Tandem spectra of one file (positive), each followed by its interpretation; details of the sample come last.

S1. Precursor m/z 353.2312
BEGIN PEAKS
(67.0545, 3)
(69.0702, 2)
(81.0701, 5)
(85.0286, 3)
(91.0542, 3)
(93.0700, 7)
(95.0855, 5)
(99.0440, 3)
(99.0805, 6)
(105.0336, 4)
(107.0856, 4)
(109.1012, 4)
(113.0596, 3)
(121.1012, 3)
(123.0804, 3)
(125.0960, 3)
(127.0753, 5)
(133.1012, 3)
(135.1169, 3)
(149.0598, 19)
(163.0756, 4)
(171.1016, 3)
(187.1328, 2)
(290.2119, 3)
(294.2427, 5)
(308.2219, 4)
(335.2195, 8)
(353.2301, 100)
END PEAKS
Tentative composition C18H34NaO5+. Retention 205 s.
Peak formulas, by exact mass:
- 67.0545 C5H7+
- 69.0702 C5H9+
- 81.0701 C6H9+
- 85.0286 C4H5O2+
- 91.0542 C7H7+
- 93.0700 C7H9+
- 95.0855 C7H11+
- 99.0440 C5H7O2+
- 99.0805 C6H11O+
- 105.0336 C7H5O+
- 107.0856 C8H11+
- 109.1012 C8H13+
- 113.0596 C6H9O2+
- 121.1012 C9H13+
- 123.0804 C8H11O+
- 125.0960 C8H13O+
- 127.0753 C7H11O2+
- 133.1012 C10H13+
- 135.1169 C10H15+
- 149.0598 C9H9O2+
- 163.0756 C10H11O2+
- 171.1016 C9H15O3+
- 187.1328 C10H19O3+
- 335.2195 C18H32NaO4+
- 353.2301 C18H34NaO5+ (precursor)

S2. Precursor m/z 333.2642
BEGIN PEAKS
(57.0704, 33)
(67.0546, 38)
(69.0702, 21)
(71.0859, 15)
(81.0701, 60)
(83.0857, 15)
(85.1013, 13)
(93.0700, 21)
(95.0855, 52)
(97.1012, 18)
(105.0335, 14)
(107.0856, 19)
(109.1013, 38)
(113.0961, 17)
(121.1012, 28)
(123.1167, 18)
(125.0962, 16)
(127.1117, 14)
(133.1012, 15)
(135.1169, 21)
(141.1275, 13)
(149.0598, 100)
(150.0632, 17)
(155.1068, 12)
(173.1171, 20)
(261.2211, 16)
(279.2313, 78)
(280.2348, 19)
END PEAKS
Ion formula C18H37O5+; adduct and structure open. Class: Fatty Acyls. Retention 206 s.
Peak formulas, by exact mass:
- 57.0704 C4H9+
- 67.0546 C5H7+
- 69.0702 C5H9+
- 71.0859 C5H11+
- 81.0701 C6H9+
- 83.0857 C6H11+
- 85.1013 C6H13+
- 93.0700 C7H9+
- 95.0855 C7H11+
- 97.1012 C7H13+
- 105.0335 C7H5O+
- 107.0856 C8H11+
- 109.1013 C8H13+
- 113.0961 C7H13O+
- 121.1012 C9H13+
- 123.1167 C9H15+
- 125.0962 C8H13O+
- 127.1117 C8H15O+
- 133.1012 C10H13+
- 135.1169 C10H15+
- 141.1275 C9H17O+
- 155.1068 C9H15O2+
- 173.1171 C9H17O3+
- 261.2211 C18H29O+
- 279.2313 C18H31O2+

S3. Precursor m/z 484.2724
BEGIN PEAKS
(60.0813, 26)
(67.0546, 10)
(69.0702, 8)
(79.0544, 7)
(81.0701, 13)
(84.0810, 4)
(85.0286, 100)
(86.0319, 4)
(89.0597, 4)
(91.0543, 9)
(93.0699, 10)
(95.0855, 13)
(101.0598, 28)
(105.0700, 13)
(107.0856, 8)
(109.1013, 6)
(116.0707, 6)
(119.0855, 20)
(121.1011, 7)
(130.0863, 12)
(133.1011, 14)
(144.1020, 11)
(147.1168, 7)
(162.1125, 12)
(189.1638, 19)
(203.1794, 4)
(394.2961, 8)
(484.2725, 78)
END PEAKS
Tentative composition C21H42NO11+. The call may need more than this one scan. Retention 206 s.
Peak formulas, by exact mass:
- 67.0546 C5H7+
- 69.0702 C5H9+
- 79.0544 C6H7+
- 81.0701 C6H9+
- 85.0286 C4H5O2+
- 91.0543 C7H7+
- 93.0699 C7H9+
- 95.0855 C7H11+
- 101.0598 C5H9O2+
- 105.0700 C8H9+
- 107.0856 C8H11+
- 109.1013 C8H13+
- 119.0855 C9H11+
- 121.1011 C9H13+
- 133.1011 C10H13+
- 147.1168 C11H15+
- 162.1125 C7H16NO3+
- 189.1638 C14H21+
- 203.1794 C15H23+
- 484.2725 C21H42NO11+ (precursor)

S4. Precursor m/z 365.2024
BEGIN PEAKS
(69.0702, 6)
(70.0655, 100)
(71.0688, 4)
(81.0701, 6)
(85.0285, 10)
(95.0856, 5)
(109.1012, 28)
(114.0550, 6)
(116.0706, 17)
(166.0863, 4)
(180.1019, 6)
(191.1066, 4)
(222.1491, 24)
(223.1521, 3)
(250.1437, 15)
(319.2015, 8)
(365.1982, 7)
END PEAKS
Small ions: 116.0706 C5H10NO2+, 114.0550 C5H8NO2+, 109.1012 C8H13+, 95.0856 C7H11+, 85.0285 C4H5O2+, 81.0701 C6H9+, 70.0655 C4H8N+, 69.0702 C5H9+. Possible markers: 70.0655 (proline immonium). Retention 207 s.

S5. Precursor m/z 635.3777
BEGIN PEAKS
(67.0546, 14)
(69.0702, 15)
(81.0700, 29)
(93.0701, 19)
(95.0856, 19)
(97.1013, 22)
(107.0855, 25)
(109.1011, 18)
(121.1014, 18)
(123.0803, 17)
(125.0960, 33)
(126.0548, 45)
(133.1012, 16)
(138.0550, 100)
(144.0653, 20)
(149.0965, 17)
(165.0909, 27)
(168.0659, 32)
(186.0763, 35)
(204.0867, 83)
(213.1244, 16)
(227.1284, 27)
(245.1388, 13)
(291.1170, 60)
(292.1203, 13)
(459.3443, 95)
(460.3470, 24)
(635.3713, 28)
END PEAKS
Tentative composition C35H55O10+. A better scan would help confirm this. Retention 207 s.
Peak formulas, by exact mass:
- 67.0546 C5H7+
- 69.0702 C5H9+
- 81.0700 C6H9+
- 93.0701 C7H9+
- 95.0856 C7H11+
- 97.1013 C7H13+
- 107.0855 C8H11+
- 109.1011 C8H13+
- 121.1014 C9H13+
- 123.0803 C8H11O+
- 125.0960 C8H13O+
- 133.1012 C10H13+
- 149.0965 C10H13O+
- 165.0909 C10H13O2+
- 227.1284 C12H19O4+
- 245.1388 C12H21O5+
- 291.1170 C23H15+
- 459.3443 C29H47O4+

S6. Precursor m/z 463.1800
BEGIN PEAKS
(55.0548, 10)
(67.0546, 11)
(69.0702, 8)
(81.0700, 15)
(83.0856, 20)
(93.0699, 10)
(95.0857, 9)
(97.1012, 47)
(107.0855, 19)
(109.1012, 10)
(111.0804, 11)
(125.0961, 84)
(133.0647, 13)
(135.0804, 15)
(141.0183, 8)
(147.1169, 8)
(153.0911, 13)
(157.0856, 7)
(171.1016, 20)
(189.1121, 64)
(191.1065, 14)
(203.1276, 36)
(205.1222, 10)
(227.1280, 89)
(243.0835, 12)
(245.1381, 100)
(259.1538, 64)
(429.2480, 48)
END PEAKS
Candidate ion formulas, none certain: C20H31O12+ 0.49. Small ions: 147.1169 C11H15+, 109.1012 C8H13+, 107.0855 C8H11+, 97.1012 C7H13+, 95.0857 C7H11+, 93.0699 C7H9+, 83.0856 C6H11+, 81.0700 C6H9+, 69.0702 C5H9+, 67.0546 C5H7+, 55.0548 C4H7+. Retention 207 s.

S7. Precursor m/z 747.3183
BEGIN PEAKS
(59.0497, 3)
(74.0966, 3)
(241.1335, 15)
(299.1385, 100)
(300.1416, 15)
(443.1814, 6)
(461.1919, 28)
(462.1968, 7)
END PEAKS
Tentatively C=CC1=C(C)C(=Cc2[nH]c(Cc3[nH]c(C=C4NC(=O)C(C)=C4C=C)c(C)c3CCC(=O)OCC3OC(O)C(O)C(O)C3O)c(CCC(=O)O)c2C)NC1=O or a related isomer (C39H46N4O11, [M+H]+). Retention 207 s.
Peak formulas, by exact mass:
- 241.1335 C15H17N2O+
- 299.1385 C17H19N2O3+
- 443.1814 C23H27N2O7+
- 461.1919 C23H29N2O8+
Possible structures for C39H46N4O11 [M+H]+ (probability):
- 8% C=CC1=C(C)C(=Cc2[nH]c(Cc3[nH]c(C=C4NC(=O)C(C)=C4C=C)c(C)c3CCC(=O)OCC3OC(O)C(O)C(O)C3O)c(CCC(=O)O)c2C)NC1=O
- 8% C=CC1=C(C)C(=Cc2[nH]c(Cc3[nH]c(C=C4NC(=O)C(C)=C4C=C)c(C)c3CCC(=O)O)c(CCC(=O)OC3OC(CO)C(O)C(O)C3O)c2C)NC1=O
- 3% C=CC1=C(C)C(=Cc2[nH]c(Cc3[nH]c(C=C4NC(=O)C(C)=C4C=C)c(C)c3CCC(=O)O)c(CCC(=O)OC3C(O)OC(CO)C(O)C3O)c2C)NC1=O (in silico)
- 81% not listed

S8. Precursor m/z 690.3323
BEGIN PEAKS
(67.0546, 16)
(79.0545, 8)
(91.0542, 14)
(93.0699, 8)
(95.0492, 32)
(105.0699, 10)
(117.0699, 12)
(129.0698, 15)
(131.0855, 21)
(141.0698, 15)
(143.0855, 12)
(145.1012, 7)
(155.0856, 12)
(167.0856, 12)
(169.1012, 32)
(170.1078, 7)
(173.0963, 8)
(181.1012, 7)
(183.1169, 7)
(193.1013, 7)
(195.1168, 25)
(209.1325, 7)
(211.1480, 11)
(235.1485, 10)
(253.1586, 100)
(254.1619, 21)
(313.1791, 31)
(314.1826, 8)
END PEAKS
C32H52NO15+; most likely C32H48O15 as [M+NH4]+. No structure assigned. Retention 208 s.
Peak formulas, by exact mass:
- 67.0546 C5H7+
- 79.0545 C6H7+
- 91.0542 C7H7+
- 93.0699 C7H9+
- 95.0492 C6H7O+
- 105.0699 C8H9+
- 117.0699 C9H9+
- 129.0698 C10H9+
- 131.0855 C10H11+
- 141.0698 C11H9+
- 143.0855 C11H11+
- 145.1012 C11H13+
- 155.0856 C12H11+
- 167.0856 C13H11+
- 169.1012 C13H13+
- 173.0963 C12H13O+
- 181.1012 C14H13+
- 183.1169 C14H15+
- 193.1013 C15H13+
- 195.1168 C15H15+
- 209.1325 C16H17+
- 211.1480 C16H19+
- 235.1485 C18H19+
- 253.1586 C18H21O+
- 313.1791 C20H25O3+

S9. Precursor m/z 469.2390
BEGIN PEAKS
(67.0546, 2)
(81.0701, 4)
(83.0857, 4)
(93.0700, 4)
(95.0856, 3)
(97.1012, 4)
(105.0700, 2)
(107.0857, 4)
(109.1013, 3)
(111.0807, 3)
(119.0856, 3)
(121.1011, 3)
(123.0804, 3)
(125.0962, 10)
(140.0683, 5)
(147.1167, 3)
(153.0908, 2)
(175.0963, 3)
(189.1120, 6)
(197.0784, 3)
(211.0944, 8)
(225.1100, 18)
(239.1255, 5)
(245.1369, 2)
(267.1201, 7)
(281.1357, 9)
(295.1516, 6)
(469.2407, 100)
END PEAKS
Tentative composition C22H38NaO9+. Retention 208 s.
Peak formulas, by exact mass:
- 67.0546 C5H7+
- 81.0701 C6H9+
- 83.0857 C6H11+
- 93.0700 C7H9+
- 95.0856 C7H11+
- 97.1012 C7H13+
- 105.0700 C8H9+
- 107.0857 C8H11+
- 109.1013 C8H13+
- 111.0807 C7H11O+
- 119.0856 C9H11+
- 121.1011 C9H13+
- 123.0804 C8H11O+
- 125.0962 C8H13O+
- 147.1167 C11H15+
- 153.0908 C9H13O2+
- 175.0963 C8H15O4+
- 189.1120 C9H17O4+
- 197.0784 C8H14NaO4+
- 211.0944 C9H16NaO4+
- 225.1100 C10H18NaO4+
- 239.1255 C11H20NaO4+
- 267.1201 C12H20NaO5+
- 281.1357 C13H22NaO5+
- 295.1516 C14H24NaO5+
- 469.2407 C22H38NaO9+ (precursor)

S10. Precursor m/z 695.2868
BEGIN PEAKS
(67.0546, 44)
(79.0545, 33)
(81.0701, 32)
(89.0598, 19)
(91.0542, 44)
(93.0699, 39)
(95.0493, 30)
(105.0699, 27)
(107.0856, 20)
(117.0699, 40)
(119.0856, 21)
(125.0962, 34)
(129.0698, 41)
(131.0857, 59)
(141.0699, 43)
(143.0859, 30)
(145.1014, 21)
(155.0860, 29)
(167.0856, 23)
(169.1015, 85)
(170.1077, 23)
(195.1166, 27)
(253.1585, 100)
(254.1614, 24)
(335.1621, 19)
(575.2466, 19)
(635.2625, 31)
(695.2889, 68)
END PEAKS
C32H48NaO15+; most likely C32H48O15 as [M+Na]+. No structure assigned. This ion alone may not settle the call. Retention 208 s.
Peak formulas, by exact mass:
- 67.0546 C5H7+
- 79.0545 C6H7+
- 81.0701 C6H9+
- 89.0598 C4H9O2+
- 91.0542 C7H7+
- 93.0699 C7H9+
- 95.0493 C6H7O+
- 105.0699 C8H9+
- 107.0856 C8H11+
- 117.0699 C9H9+
- 119.0856 C9H11+
- 125.0962 C8H13O+
- 129.0698 C10H9+
- 131.0857 C10H11+
- 141.0699 C11H9+
- 143.0859 C11H11+
- 145.1014 C11H13+
- 155.0860 C12H11+
- 167.0856 C13H11+
- 169.1015 C13H13+
- 195.1166 C15H15+
- 253.1585 C18H21O+
- 335.1621 C20H24NaO3+
- 695.2889 C32H48NaO15+ (precursor)

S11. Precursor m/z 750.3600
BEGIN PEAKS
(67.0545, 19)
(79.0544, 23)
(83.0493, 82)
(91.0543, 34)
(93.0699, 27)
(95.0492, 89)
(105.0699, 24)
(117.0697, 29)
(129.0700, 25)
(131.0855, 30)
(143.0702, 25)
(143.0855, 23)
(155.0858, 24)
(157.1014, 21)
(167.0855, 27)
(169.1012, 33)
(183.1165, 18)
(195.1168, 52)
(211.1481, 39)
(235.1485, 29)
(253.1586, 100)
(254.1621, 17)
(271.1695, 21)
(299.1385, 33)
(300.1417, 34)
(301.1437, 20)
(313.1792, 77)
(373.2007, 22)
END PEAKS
C34H56NO17+; most likely C34H52O17 as [M+NH4]+. No structure assigned. Retention 209 s.
Peak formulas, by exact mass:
- 67.0545 C5H7+
- 79.0544 C6H7+
- 83.0493 C5H7O+
- 91.0543 C7H7+
- 93.0699 C7H9+
- 95.0492 C6H7O+
- 105.0699 C8H9+
- 117.0697 C9H9+
- 129.0700 C10H9+
- 131.0855 C10H11+
- 143.0702 C7H11O3+
- 143.0855 C11H11+
- 155.0858 C12H11+
- 157.1014 C12H13+
- 167.0855 C13H11+
- 169.1012 C13H13+
- 183.1165 C14H15+
- 195.1168 C15H15+
- 211.1481 C16H19+
- 235.1485 C18H19+
- 253.1586 C18H21O+
- 271.1695 C18H23O2+
- 301.1437 C18H21O4+
- 313.1792 C20H25O3+
- 373.2007 C22H29O5+

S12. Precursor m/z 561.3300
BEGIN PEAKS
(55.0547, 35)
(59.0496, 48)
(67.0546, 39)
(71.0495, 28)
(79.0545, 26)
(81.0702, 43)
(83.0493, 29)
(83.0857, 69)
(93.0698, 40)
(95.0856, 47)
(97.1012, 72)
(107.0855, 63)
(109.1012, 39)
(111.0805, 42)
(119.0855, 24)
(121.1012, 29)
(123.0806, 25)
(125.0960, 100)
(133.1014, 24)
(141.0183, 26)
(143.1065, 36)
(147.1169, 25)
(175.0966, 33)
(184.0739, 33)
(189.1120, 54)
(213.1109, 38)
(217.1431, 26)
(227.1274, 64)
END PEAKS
Small ions: 147.1169 C11H15+, 133.1014 C10H13+, 121.1012 C9H13+, 119.0855 C9H11+, 109.1012 C8H13+, 107.0855 C8H11+, 97.1012 C7H13+, 95.0856 C7H11+, 93.0698 C7H9+, 83.0857 C6H11+, 81.0702 C6H9+, 79.0545 C6H7+, 71.0495 C4H7O+, 67.0546 C5H7+, 59.0496 C3H7O+, 55.0547 C4H7+. Retention 210 s.

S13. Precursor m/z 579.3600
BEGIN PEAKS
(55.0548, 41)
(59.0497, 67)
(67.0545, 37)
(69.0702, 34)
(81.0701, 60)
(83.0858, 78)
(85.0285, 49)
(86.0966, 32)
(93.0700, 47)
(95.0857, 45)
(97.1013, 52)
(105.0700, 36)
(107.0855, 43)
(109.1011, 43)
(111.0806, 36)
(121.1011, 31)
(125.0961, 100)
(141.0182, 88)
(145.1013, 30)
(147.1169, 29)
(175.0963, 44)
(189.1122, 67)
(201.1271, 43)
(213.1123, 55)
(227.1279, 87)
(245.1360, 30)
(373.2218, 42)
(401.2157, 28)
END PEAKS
Tentative composition C28H52NO11+. What was isolated is the M+1 isotope of that ion. Retention 210 s.

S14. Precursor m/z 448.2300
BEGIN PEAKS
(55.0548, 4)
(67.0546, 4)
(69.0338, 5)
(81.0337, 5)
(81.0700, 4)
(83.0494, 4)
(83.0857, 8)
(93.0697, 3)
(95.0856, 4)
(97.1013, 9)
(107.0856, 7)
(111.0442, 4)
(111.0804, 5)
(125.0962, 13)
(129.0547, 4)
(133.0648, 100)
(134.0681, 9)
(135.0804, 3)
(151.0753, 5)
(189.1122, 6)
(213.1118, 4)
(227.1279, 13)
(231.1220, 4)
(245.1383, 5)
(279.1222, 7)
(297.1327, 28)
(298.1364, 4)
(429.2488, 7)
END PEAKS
C24H34NO7+; most likely C24H30O7 as [M+NH4]+. No structure assigned. Retention 210 s.
Peak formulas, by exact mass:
- 69.0338 C4H5O+
- 81.0337 C5H5O+
- 83.0857 C6H11+
- 95.0856 C7H11+
- 97.1013 C7H13+
- 107.0856 C8H11+
- 111.0804 C7H11O+
- 125.0962 C8H13O+
- 129.0547 C6H9O3+
- 133.0648 C9H9O+
- 151.0753 C9H11O2+
- 189.1122 C9H17O4+
- 213.1118 C11H17O4+
- 227.1279 C12H19O4+
- 245.1383 C12H21O5+
- 279.1222 C15H19O5+
- 297.1327 C15H21O6+

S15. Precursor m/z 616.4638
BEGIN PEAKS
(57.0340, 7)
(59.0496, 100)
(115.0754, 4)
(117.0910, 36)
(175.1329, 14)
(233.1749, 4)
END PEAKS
Likely PPG (10), CC(O)COC(C)COC(C)COC(C)COC(C)COC(C)COC(C)COC(C)COC(C)COC(C)CO (C30H62O11, [M+NH4]+). Class: Organooxygen compounds. Retention 211 s.
Peak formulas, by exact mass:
- 57.0340 C3H5O+
- 59.0496 C3H7O+
- 115.0754 C6H11O2+
- 117.0910 C6H13O2+
- 175.1329 C9H19O3+
- 233.1749 C12H25O4+
Possible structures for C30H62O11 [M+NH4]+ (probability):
- 81% PPG (10), CC(O)COC(C)COC(C)COC(C)COC(C)COC(C)COC(C)COC(C)COC(C)COC(C)CO
- 6% CC(O)COC(C)COC(C)COC(C)COC(C)COCC(C)OCC(C)OCC(C)OCC(C)OCC(C)O
- 13% not listed

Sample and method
Sample origin: Homo sapiens
Mass spectrometer: Q Exactive
Sample metadata: extract: ethanol-water (9:1); time: day 9; method: C18 reverse phase, positive ESI, Q Exactive; material: feces
MassIVE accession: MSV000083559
